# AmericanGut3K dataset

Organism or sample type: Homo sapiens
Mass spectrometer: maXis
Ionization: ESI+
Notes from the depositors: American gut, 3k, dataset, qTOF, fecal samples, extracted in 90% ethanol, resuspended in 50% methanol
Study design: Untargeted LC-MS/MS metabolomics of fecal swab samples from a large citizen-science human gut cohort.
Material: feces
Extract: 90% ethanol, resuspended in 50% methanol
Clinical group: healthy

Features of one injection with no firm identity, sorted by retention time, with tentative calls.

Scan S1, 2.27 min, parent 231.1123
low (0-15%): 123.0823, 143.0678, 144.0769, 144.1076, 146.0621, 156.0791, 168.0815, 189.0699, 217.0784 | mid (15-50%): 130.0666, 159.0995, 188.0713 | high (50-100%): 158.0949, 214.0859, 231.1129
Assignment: Losses from the precursor: NH3 to 214.0859. Composition C13H15N2O2+; not identified further. A better scan would help confirm this.

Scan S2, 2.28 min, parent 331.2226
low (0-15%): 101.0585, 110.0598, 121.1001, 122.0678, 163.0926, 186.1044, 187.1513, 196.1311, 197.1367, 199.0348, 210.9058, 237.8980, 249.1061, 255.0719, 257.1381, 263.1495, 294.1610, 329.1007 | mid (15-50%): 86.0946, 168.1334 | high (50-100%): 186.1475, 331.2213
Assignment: Likely formula C16H30N2O5 ([M+H]+, ion C16H31N2O5+). Likely class: Carboxylic acids and derivatives. A better scan would help confirm this.

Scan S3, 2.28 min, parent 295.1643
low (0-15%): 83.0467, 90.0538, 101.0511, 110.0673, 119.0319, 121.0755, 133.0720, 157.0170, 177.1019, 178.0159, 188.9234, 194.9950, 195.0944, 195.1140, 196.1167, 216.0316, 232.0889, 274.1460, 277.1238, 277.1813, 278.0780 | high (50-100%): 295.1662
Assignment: Best ion formula, uncertain: C15H23N2O4+. A better scan would help confirm this.

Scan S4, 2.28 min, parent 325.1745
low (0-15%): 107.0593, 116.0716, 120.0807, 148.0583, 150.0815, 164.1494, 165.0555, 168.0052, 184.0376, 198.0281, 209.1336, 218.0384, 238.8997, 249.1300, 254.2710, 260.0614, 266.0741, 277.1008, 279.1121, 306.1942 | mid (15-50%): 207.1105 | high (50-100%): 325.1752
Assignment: Small ions: 120.0807 C8H10N+, 107.0593 C6H7N2+.

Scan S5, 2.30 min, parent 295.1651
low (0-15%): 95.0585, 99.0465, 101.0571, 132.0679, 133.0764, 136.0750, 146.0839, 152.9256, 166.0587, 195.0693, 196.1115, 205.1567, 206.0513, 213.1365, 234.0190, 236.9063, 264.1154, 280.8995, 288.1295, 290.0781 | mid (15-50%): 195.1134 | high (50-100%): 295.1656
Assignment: Likely formula C15H22N2O4 ([M+H]+, ion C15H23N2O4+).

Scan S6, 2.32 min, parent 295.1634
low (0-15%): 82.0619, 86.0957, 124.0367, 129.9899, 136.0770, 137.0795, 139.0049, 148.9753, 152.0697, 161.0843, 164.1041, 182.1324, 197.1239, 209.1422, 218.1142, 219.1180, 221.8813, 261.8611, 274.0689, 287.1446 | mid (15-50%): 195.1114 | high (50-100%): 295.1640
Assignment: Best ion formula, uncertain: C15H23N2O4+. A better scan would help confirm this.

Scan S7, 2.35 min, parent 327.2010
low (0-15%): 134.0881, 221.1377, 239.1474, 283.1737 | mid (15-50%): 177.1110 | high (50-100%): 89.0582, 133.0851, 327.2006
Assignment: Composition C14H31O8+; not identified further.

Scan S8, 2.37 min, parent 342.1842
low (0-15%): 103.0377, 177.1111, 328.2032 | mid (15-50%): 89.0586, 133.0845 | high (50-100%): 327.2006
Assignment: Likely magnesium adduct ion: MgC18H28N3S+.

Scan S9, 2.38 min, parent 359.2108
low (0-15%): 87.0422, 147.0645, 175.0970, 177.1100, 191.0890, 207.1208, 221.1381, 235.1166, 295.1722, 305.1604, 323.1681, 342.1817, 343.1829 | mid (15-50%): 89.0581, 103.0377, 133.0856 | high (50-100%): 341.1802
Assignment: Likely magnesium adduct ion: MgC17H35O4S+.

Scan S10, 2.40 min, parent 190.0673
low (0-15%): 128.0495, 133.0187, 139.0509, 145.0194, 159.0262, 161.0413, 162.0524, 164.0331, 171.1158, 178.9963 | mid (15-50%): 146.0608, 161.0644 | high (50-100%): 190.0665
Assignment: Small ions: 128.0495 C9H6N+.

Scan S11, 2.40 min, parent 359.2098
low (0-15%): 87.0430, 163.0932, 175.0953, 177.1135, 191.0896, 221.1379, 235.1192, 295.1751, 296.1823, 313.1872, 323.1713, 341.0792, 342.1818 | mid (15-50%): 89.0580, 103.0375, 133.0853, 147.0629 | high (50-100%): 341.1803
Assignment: Likely magnesium adduct ion: MgC17H35O4S+.

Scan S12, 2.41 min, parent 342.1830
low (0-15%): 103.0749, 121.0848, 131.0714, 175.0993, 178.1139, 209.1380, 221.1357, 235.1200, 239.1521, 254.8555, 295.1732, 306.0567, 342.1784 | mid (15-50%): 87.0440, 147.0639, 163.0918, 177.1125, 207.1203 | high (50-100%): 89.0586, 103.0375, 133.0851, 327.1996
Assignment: Likely magnesium adduct ion: MgC18H28N3S+.

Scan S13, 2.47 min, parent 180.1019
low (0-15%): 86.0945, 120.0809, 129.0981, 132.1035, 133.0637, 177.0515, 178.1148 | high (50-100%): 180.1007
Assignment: Losses from the precursor: C2H4O2 to 120.0809. Likely formula C10H13NO2 ([M+H]+, ion C10H14NO2+).

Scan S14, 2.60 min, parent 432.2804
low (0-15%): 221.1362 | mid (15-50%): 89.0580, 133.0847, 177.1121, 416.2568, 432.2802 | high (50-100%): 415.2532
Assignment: Losses from the precursor: NH3 to 415.2532. [M+NH4]+ of C18H38O10, probably Nonaethylene glycol, OCCOCCOCCOCCOCCOCCOCCOCCOCCO. Likely class: Organooxygen compounds.
Possible structures for C18H38O10 [M+NH4]+ (probability): Nonaethylene glycol, OCCOCCOCCOCCOCCOCCOCCOCCOCCO 87% | something else 13%

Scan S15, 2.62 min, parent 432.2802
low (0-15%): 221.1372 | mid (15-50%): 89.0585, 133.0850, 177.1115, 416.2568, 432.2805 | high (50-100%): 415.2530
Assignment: Losses from the precursor: NH3 to 415.2530. [M+NH4]+ of C18H38O10, probably Nonaethylene glycol, OCCOCCOCCOCCOCCOCCOCCOCCOCCO.
Possible structures for C18H38O10 [M+NH4]+ (probability): Nonaethylene glycol, OCCOCCOCCOCCOCCOCCOCCOCCOCCO 87% | something else 13%

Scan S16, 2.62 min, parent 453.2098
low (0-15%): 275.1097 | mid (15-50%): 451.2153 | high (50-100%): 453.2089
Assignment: Composition C18H38KO10+; not identified further. Another ion of the same compound would help confirm this.

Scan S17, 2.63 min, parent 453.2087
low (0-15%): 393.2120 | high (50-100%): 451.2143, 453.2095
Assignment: Composition C18H38KO10+; not identified further. Another ion of the same compound would help confirm this. Much of the strong signal is not assigned to this ion.

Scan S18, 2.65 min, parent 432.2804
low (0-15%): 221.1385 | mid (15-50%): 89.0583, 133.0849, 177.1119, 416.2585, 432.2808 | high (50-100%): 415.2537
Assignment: Losses from the precursor: NH3 to 415.2537. [M+NH4]+ of C18H38O10, probably Nonaethylene glycol, OCCOCCOCCOCCOCCOCCOCCOCCOCCO. Likely class: Organooxygen compounds.
Possible structures for C18H38O10 [M+NH4]+ (probability): Nonaethylene glycol, OCCOCCOCCOCCOCCOCCOCCOCCOCCO 87% | something else 13%

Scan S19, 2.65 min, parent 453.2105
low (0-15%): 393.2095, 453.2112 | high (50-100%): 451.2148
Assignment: Best ion formula, uncertain: C18H38KO10+. Another ion of the same compound would help confirm this. Much of the strong signal is not assigned to this ion.

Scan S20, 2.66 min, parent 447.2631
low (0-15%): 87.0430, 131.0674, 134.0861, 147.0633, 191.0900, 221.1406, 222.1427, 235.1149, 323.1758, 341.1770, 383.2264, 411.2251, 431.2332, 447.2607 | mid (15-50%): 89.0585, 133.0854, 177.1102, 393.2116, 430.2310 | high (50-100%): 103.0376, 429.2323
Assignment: Small ions: 89.0585 C4H9O2+, 87.0430 C4H7O2+. Often a marker: 89.0585 (polyethylene glycol unit); isomers are possible.

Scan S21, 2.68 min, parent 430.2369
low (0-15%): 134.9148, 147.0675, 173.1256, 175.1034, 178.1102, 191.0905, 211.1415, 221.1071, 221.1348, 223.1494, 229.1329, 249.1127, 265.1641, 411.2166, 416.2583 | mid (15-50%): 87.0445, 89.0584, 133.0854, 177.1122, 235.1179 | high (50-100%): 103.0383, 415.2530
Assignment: Small ions: 103.0383 C4H7O3+, 87.0445 C4H7O2+.

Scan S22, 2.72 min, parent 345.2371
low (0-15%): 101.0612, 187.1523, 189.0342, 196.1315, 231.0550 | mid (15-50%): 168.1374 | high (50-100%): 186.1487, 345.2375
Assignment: Best ion formula, uncertain: C17H33N2O5+. A better scan would help confirm this.
